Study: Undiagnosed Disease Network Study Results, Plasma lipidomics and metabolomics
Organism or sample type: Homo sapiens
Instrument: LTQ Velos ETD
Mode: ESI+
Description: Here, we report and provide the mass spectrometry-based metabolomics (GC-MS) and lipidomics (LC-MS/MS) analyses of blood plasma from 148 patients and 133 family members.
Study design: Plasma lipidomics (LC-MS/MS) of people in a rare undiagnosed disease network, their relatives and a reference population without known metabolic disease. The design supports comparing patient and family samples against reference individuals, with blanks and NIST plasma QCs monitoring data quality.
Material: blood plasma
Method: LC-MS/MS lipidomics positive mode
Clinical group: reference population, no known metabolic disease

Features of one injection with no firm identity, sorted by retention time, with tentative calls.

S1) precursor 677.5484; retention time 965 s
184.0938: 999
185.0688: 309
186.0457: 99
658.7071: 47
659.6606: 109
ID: Reads as inorganic or metal-containing ion. This scan alone may not settle the call.

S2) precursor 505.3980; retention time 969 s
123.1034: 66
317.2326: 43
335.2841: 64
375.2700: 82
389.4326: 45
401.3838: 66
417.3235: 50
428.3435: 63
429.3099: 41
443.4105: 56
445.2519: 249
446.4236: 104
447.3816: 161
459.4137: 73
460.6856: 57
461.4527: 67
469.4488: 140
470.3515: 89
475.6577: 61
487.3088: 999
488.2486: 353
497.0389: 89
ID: Ion formula probably C30H53N2O4+. This scan alone may not settle the call. Much of the strong signal is not assigned to this ion.

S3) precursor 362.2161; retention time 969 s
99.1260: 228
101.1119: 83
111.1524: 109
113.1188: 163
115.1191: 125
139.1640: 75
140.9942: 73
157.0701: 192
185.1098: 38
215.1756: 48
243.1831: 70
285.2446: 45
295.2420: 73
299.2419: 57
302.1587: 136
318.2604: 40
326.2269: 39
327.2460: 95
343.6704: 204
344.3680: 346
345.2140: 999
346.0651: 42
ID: The ion is C17H32NO7+. This scan alone may not settle the call.
Fragment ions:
302.1587: C14H24NO6+ (C3H8O lost)

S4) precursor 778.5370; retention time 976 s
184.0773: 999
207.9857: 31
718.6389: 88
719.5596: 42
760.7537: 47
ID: The ion is C44H77NO8P+.

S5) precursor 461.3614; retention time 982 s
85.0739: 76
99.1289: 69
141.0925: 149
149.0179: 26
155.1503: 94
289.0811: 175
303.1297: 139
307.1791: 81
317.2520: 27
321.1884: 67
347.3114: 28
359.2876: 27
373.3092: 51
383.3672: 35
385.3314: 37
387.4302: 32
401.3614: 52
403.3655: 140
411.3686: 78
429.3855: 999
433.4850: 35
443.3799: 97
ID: Ion formula probably C29H49O4+. This scan alone may not settle the call. Much of the strong signal is not assigned to this ion.

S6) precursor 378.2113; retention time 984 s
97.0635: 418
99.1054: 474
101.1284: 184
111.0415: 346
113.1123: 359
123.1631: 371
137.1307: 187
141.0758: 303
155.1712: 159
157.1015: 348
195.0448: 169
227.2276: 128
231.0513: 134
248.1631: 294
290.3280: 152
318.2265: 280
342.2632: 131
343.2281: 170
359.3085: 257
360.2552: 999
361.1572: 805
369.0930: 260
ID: Ion formula probably C17H32NO8+. This scan alone may not settle the call. Much of the strong signal is not assigned to this ion.

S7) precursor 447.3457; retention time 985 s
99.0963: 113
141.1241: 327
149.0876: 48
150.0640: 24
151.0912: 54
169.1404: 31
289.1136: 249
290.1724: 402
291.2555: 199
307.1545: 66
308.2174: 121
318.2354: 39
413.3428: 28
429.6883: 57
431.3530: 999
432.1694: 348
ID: Ion formula probably C28H47O4+. This scan alone may not settle the call. Much of the strong signal is not assigned to this ion.

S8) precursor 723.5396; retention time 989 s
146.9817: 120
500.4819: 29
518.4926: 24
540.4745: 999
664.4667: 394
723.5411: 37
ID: A weak lead: SM 34:2;O2, C39H77N2O6P, [M+Na]+.
Fragment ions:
146.9817: C2H5NaO4P+
664.4667: C36H68NNaO6P+ (C3H9N lost)
723.5411: precursor

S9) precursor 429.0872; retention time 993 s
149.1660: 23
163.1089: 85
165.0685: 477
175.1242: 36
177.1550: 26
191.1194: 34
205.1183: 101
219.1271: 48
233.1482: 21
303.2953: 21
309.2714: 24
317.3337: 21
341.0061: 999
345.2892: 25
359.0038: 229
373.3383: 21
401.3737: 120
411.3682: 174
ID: Reads as siloxane background ion. This scan alone may not settle the call.

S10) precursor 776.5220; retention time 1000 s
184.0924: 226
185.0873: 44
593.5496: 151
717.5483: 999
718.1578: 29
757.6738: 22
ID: The ion is C42H76NNaO8P+. This scan alone may not settle the call.

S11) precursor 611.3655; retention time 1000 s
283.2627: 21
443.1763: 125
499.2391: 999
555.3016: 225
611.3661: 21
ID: Ion formula probably C40H52O3P+.
Fragment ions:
443.1763: C28H28O3P+
499.2391: C32H36O3P+
555.3016: C36H44O3P+ (C4H8 lost)
611.3661: precursor
Candidates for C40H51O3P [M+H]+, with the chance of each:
CC(C)(C)c1ccc(OP(Oc2ccc(-c3ccccc3)cc2)Oc2ccc(C(C)(C)C)cc2C(C)(C)C)c(C(C)(C)C)c1 (in silico): 0.10
none of these: 0.90

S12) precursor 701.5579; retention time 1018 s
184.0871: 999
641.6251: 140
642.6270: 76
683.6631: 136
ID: Likely the lipid SM 34:2;O2 (C39H77N2O6P, [M+H]+). This scan alone may not settle the call.
Fragment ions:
184.0871: C13H12O+•

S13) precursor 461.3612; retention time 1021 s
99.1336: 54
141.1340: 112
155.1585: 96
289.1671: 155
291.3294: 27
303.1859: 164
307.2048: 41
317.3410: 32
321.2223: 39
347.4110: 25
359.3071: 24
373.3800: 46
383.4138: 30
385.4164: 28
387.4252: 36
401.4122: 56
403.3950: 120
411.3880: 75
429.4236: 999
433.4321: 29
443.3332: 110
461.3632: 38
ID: Ion formula probably C29H49O4+. This scan alone may not settle the call. Much of the strong signal is not assigned to this ion.

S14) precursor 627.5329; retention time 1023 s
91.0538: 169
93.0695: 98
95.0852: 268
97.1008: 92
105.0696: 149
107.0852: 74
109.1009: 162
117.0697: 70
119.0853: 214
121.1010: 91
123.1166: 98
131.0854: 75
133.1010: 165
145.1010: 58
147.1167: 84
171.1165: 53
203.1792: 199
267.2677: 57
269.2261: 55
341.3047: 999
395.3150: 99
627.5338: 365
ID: Ion formula probably C41H71O4+.
Fragment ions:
91.0538: C7H7+
93.0695: C7H9+
95.0852: C7H11+
97.1008: C7H13+
105.0696: C8H9+
107.0852: C8H11+
109.1009: C8H13+
117.0697: C9H9+
119.0853: C9H11+
121.1010: C9H13+
123.1166: C9H15+
131.0854: C10H11+
133.1010: C10H13+
145.1010: C11H13+
147.1167: C11H15+
171.1165: C13H15+
203.1792: C15H23+
267.2677: C18H35O+
269.2261: C20H29+
341.3047: C21H41O3+
395.3150: C24H43O4+
627.5338: precursor

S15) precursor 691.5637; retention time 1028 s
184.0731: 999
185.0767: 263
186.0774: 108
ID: Reads as inorganic or metal-containing ion. This scan alone may not settle the call.

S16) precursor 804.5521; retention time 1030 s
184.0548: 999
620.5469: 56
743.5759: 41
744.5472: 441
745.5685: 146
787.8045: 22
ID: Ion formula probably C44H80NNaO8P+. This scan alone may not settle the call.

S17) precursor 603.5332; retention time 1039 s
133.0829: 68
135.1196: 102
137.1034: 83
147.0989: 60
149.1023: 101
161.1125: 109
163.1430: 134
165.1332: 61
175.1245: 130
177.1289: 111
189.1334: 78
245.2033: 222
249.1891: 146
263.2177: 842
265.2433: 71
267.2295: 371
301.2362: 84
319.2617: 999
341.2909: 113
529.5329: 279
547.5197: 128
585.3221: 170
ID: Ion formula probably C39H71O4+.

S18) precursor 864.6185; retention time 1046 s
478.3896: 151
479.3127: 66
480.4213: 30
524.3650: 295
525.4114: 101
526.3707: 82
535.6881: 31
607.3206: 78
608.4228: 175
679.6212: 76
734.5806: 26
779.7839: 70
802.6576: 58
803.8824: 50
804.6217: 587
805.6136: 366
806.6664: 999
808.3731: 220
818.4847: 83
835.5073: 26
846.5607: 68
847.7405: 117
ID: Ion formula probably C46H90NO11S+. This scan alone may not settle the call.

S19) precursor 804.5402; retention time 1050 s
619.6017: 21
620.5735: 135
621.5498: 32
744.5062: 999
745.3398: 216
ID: Likely the lipid PC 36:5 (C44H78NO8P, [M+Na]+). What was isolated is the M+2 isotope of that ion.

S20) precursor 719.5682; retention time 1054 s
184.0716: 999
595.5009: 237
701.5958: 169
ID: C39H80N2O7P+; most likely C39H79N2O7P as [M+H]+. No structure assigned.
Fragment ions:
184.0716: C9H12O4+•

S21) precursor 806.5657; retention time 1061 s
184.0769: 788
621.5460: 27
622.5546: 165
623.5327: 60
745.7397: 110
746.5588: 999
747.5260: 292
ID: C46H81NO8P+; most likely C46H80NO8P as [M+H]+. No structure assigned.

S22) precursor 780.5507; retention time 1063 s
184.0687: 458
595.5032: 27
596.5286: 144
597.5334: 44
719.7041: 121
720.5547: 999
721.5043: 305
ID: Ion formula probably C44H79NO8P+.
